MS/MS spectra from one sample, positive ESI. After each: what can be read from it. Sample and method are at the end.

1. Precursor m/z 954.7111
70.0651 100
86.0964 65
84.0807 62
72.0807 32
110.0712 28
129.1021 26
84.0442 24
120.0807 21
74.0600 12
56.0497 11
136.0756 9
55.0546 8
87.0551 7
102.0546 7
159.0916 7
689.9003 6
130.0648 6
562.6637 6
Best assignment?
Fragments with one fitting formula: 159.0916 C10H11N2+, 136.0756 C8H10NO+, 130.0648 C9H8N+, 110.0712 C5H8N3+, 102.0546 C4H8NO2+, 87.0551 C3H7N2O+, 86.0964 C5H12N+, 84.0807 C5H10N+, 84.0442 C4H6NO+, 74.0600 C3H8NO+, 72.0807 C4H10N+, 70.0651 C4H8N+, 56.0497 C3H6N+, 55.0546 C4H7+. Formula: undetermined. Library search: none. RT = 376 s

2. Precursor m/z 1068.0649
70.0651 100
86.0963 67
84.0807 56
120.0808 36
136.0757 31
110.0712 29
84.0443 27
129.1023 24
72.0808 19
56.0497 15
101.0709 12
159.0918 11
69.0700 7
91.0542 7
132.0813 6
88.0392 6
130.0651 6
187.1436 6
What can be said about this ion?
Fragments with one fitting formula: 159.0918 C10H11N2+, 136.0757 C8H10NO+, 132.0813 C9H10N+, 130.0651 C9H8N+, 110.0712 C5H8N3+, 101.0709 C4H9N2O+, 91.0542 C7H7+, 88.0392 C3H6NO2+, 86.0963 C5H12N+, 84.0807 C5H10N+, 84.0443 C4H6NO+, 72.0808 C4H10N+, 70.0651 C4H8N+, 69.0700 C5H9+, 56.0497 C3H6N+. Formula: undetermined. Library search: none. RT = 377 s

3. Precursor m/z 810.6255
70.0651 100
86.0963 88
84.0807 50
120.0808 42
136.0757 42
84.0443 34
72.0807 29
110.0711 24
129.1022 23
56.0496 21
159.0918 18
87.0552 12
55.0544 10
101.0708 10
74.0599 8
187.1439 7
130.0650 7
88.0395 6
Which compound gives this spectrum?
Fragments with one fitting formula: 159.0918 C10H11N2+, 136.0757 C8H10NO+, 130.0650 C9H8N+, 110.0711 C5H8N3+, 101.0708 C4H9N2O+, 88.0395 C3H6NO2+, 87.0552 C3H7N2O+, 86.0963 C5H12N+, 84.0807 C5H10N+, 84.0443 C4H6NO+, 74.0599 C3H8NO+, 72.0807 C4H10N+, 70.0651 C4H8N+, 56.0496 C3H6N+, 55.0544 C4H7+. Formula: undetermined. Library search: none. RT = 378 s

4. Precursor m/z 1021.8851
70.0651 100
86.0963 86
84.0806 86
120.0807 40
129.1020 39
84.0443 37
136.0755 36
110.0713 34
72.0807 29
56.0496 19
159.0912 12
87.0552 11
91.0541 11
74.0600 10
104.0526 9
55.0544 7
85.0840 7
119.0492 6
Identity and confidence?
Fragments with one fitting formula: 159.0912 C10H11N2+, 136.0755 C8H10NO+, 110.0713 C5H8N3+, 91.0541 C7H7+, 87.0552 C3H7N2O+, 86.0963 C5H12N+, 84.0806 C5H10N+, 84.0443 C4H6NO+, 74.0600 C3H8NO+, 72.0807 C4H10N+, 70.0651 C4H8N+, 56.0496 C3H6N+, 55.0544 C4H7+. Formula: undetermined. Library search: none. RT = 380 s

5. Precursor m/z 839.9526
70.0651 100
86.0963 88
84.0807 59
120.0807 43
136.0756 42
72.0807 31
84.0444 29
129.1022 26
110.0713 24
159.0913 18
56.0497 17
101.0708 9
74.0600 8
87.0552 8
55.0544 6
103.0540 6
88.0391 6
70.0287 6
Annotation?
Fragments with one fitting formula: 159.0913 C10H11N2+, 136.0756 C8H10NO+, 110.0713 C5H8N3+, 103.0540 C8H7+, 101.0708 C4H9N2O+, 88.0391 C3H6NO2+, 87.0552 C3H7N2O+, 86.0963 C5H12N+, 84.0807 C5H10N+, 84.0444 C4H6NO+, 74.0600 C3H8NO+, 72.0807 C4H10N+, 70.0651 C4H8N+, 70.0287 C3H4NO+, 56.0497 C3H6N+, 55.0544 C4H7+. Formula: undetermined. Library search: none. RT = 381 s

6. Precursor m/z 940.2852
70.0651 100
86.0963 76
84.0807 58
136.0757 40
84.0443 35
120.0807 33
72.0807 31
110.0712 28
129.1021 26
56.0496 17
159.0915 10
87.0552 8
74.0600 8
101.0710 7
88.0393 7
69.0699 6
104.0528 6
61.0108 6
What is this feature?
Fragments with one fitting formula: 159.0915 C10H11N2+, 136.0757 C8H10NO+, 110.0712 C5H8N3+, 101.0710 C4H9N2O+, 88.0393 C3H6NO2+, 87.0552 C3H7N2O+, 86.0963 C5H12N+, 84.0807 C5H10N+, 84.0443 C4H6NO+, 74.0600 C3H8NO+, 72.0807 C4H10N+, 70.0651 C4H8N+, 69.0699 C5H9+, 56.0496 C3H6N+. Formula: undetermined. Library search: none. RT = 387 s

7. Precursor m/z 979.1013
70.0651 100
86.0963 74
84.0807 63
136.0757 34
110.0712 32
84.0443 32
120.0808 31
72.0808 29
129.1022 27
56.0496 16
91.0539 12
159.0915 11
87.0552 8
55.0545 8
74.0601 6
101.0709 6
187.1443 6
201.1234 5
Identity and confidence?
Fragments with one fitting formula: 159.0915 C10H11N2+, 136.0757 C8H10NO+, 110.0712 C5H8N3+, 101.0709 C4H9N2O+, 91.0539 C7H7+, 87.0552 C3H7N2O+, 86.0963 C5H12N+, 84.0807 C5H10N+, 84.0443 C4H6NO+, 74.0601 C3H8NO+, 72.0808 C4H10N+, 70.0651 C4H8N+, 56.0496 C3H6N+, 55.0545 C4H7+. Formula: undetermined. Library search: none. RT = 387 s

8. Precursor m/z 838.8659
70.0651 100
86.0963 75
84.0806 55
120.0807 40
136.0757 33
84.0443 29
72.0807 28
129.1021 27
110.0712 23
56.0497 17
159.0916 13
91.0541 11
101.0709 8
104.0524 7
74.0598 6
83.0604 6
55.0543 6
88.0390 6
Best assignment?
Fragments with one fitting formula: 159.0916 C10H11N2+, 136.0757 C8H10NO+, 110.0712 C5H8N3+, 101.0709 C4H9N2O+, 91.0541 C7H7+, 88.0390 C3H6NO2+, 86.0963 C5H12N+, 84.0806 C5H10N+, 84.0443 C4H6NO+, 83.0604 C4H7N2+, 74.0598 C3H8NO+, 72.0807 C4H10N+, 70.0651 C4H8N+, 56.0497 C3H6N+, 55.0543 C4H7+. Formula: undetermined. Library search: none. RT = 387 s

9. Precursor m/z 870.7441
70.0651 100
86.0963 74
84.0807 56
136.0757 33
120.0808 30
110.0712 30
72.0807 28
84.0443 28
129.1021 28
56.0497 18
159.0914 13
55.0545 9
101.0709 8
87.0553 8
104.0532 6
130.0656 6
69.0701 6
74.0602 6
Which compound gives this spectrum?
Fragments with one fitting formula: 159.0914 C10H11N2+, 136.0757 C8H10NO+, 130.0656 C9H8N+, 110.0712 C5H8N3+, 101.0709 C4H9N2O+, 87.0553 C3H7N2O+, 86.0963 C5H12N+, 84.0807 C5H10N+, 84.0443 C4H6NO+, 74.0602 C3H8NO+, 72.0807 C4H10N+, 70.0651 C4H8N+, 69.0701 C5H9+, 56.0497 C3H6N+, 55.0545 C4H7+. Formula: undetermined. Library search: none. RT = 396 s

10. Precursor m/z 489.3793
489.3793 100 C28H49N4O3+ precursor
70.0650 24 C4H8N+
116.0704 11 C5H10NO2+
93.0698 7 C7H9+
71.0605 7 C3H7N2+
72.0807 5 C4H10N+
402.2993 5 C25H40NO3+ (C3H9N3 lost)
88.0865 4 C3H10N3+
Annotation?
Ion formula probably C28H49N4O3+. Confidence 0.87. RT = 408 s

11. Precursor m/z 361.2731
129.0180 100
185.0808 63
361.2738 40 C23H37O3+ precursor
67.0542 36 C5H7+
79.0542 30 C6H7+
95.0858 22 C7H11+
93.0701 20 C7H9+
91.0646 19
81.0701 18 C6H9+
119.0857 17 C9H11+
105.0703 17 C8H9+
68.9973 16 C3HO2+
69.0701 15 C5H9+
55.0546 15 C4H7+
57.0339 15 C3H5O+
133.1016 14 C10H13+
121.1013 13 C9H13+
117.0703 10 C9H9+
What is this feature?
The ion is C23H37O3+. Possibly formed in the source. Confidence 1.00. RT = 461 s

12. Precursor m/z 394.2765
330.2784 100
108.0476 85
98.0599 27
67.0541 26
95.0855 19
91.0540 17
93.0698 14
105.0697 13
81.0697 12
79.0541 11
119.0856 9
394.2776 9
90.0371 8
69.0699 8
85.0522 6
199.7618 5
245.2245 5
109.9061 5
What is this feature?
Ranked ion formulas (unconfirmed): C23H40NO2S+ (88% of fragment height). The first would be C23H39NO2S as [M+H]+. Under C23H40NO2S+: peaks explained: 330.2784 C22H36NO+, 119.0856 C9H11+, 108.0476 C3H10NOS+, 105.0697 C8H9+, 98.0599 C5H8NO+, 95.0855 C7H11+, 93.0698 C7H9+, 91.0540 C7H7+, 90.0371 C3H8NS+, 81.0697 C6H9+, 79.0541 C6H7+, 69.0699 C5H9+, 67.0541 C5H7+. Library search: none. RT = 473 s

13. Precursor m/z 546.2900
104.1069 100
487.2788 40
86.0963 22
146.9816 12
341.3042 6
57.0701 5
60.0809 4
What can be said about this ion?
Fragments with one fitting formula: 104.1069 C5H14NO+, 86.0963 C5H12N+. Formula: undetermined. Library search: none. RT = 493 s

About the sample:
Species: Mus musculus
Acquired on: Q Exactive
Material: liver
Extract: 70% methanol
Title: BAAT knockout mouse metabolome
Accession: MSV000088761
